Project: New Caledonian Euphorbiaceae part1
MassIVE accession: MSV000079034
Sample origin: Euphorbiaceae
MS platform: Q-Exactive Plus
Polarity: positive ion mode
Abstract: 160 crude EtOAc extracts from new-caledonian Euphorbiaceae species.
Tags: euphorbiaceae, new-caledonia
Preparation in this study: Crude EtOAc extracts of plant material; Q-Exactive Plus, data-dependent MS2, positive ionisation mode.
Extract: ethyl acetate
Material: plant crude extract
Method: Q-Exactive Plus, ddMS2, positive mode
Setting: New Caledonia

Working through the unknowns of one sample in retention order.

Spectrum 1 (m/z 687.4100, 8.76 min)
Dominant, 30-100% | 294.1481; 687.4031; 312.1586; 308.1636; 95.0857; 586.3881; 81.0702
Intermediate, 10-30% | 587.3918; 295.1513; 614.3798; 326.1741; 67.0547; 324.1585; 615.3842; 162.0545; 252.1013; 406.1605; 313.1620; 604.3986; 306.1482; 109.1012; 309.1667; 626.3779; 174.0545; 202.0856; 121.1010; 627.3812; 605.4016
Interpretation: Low-mass fragments fit 109.1012 C8H13+, 95.0857 C7H11+, 81.0702 C6H9+, 67.0547 C5H7+.

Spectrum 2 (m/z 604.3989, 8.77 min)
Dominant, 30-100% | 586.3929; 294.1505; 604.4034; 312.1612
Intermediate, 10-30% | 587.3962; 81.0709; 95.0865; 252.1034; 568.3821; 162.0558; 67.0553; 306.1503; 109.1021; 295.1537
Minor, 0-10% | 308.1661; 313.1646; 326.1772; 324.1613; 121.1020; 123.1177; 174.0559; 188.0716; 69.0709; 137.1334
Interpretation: Low-mass fragments fit 123.1177 C9H15+, 109.1021 C8H13+, 95.0865 C7H11+, 81.0709 C6H9+.

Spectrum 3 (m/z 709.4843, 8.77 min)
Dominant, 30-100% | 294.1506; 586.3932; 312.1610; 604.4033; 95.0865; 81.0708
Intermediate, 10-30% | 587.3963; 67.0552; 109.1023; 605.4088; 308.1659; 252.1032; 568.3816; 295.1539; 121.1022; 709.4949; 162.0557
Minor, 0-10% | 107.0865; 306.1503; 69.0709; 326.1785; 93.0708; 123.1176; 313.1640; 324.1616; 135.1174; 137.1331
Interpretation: Low-mass fragments fit 107.0865 C8H11+, 95.0865 C7H11+, 81.0708 C6H9+, 69.0709 C5H9+, 67.0552 C5H7+.

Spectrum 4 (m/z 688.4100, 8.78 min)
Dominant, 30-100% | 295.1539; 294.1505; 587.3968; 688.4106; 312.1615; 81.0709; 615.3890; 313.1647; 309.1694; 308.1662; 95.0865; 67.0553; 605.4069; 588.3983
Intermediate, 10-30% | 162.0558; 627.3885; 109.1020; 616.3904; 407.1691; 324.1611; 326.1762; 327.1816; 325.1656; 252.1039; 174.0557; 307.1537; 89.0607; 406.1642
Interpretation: Low-mass fragments fit 109.1020 C8H13+, 95.0865 C7H11+, 89.0607 C4H9O2+. Possible markers: 89.0607 (polyethylene glycol unit).

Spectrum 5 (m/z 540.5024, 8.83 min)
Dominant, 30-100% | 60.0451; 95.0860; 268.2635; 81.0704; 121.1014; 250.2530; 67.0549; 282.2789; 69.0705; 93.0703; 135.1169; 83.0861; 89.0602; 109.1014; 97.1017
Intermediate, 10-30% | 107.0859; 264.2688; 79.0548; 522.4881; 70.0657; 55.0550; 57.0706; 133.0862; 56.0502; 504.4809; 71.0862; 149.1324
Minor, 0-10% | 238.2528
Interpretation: Low-mass fragments fit 95.0860 C7H11+, 81.0704 C6H9+, 69.0705 C5H9+, 67.0549 C5H7+, 60.0451 C2H6NO+.

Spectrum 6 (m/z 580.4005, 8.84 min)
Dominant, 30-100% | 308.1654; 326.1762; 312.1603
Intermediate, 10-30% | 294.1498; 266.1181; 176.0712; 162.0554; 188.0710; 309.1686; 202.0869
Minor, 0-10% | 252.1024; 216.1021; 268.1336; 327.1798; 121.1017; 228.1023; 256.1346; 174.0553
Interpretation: Not annotated.

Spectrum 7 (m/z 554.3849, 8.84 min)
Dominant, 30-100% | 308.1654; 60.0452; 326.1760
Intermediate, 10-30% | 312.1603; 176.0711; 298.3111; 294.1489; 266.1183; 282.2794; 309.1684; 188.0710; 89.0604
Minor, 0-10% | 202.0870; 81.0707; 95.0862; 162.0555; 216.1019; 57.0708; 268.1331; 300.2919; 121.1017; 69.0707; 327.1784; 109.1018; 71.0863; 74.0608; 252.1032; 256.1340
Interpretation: Low-mass fragments fit 95.0862 C7H11+, 89.0604 C4H9O2+, 81.0707 C6H9+, 60.0452 C2H6NO+, 57.0708 C4H9+.

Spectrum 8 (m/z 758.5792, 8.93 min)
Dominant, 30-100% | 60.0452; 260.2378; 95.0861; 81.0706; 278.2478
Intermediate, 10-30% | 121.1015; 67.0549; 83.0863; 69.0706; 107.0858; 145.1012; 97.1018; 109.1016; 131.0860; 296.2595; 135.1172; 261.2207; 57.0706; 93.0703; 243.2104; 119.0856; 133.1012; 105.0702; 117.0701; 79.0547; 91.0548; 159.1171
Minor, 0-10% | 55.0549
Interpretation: Low-mass fragments fit 95.0861 C7H11+, 83.0863 C6H11+, 81.0706 C6H9+, 67.0549 C5H7+, 60.0452 C2H6NO+.
